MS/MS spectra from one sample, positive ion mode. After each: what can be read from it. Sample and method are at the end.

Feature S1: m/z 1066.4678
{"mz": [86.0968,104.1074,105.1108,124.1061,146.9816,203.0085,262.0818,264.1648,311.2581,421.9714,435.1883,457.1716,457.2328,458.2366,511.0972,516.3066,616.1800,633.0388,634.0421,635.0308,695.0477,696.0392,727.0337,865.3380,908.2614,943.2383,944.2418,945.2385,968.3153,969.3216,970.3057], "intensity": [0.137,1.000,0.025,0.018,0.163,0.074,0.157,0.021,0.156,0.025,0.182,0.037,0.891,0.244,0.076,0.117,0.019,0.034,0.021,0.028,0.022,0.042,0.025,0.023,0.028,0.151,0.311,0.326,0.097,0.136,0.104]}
Small ions: 104.1074 C5H14NO+, 86.0968 C5H12N+. Retention time: 19.3 min.

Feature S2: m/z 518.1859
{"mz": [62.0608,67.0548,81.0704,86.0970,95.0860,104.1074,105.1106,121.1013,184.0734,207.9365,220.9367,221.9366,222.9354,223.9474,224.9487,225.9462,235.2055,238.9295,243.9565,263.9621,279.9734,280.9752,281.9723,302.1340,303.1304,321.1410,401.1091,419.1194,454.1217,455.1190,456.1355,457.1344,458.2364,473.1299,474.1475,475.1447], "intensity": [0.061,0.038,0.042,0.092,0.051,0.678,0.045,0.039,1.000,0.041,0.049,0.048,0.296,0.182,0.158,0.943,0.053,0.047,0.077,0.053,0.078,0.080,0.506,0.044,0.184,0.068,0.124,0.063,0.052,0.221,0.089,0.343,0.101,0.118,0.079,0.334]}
Mass differences fit C2H7N to 473.1299. Small ions: 104.1074 C5H14NO+, 95.0860 C7H11+, 86.0970 C5H12N+, 62.0608 C2H8NO+. Retention time: 19.3 min.

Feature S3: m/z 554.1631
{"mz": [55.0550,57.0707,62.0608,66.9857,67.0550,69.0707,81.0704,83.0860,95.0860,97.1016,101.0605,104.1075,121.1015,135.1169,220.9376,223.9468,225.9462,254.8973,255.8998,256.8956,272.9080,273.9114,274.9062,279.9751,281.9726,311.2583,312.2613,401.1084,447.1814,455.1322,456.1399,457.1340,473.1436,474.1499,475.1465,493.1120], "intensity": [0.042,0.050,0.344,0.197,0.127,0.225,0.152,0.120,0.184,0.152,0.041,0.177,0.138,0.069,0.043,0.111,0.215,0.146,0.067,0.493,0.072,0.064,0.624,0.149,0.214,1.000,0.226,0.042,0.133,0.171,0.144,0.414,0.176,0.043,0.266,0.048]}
Small ions: 135.1169 C10H15+, 121.1015 C9H13+, 104.1075 C5H14NO+, 97.1016 C7H13+, 95.0860 C7H11+, 83.0860 C6H11+, 81.0704 C6H9+, 69.0707 C5H9+, 67.0550 C5H7+, 62.0608 C2H8NO+. Retention time: 19.4 min.

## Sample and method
Sample origin: Bathymodiolus azoricus
Acquired on: Q Exactive
Preparation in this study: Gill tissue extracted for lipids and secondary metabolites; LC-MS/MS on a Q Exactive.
This injection: material: gill tissue
Study: Bathymodiolus comp
Repository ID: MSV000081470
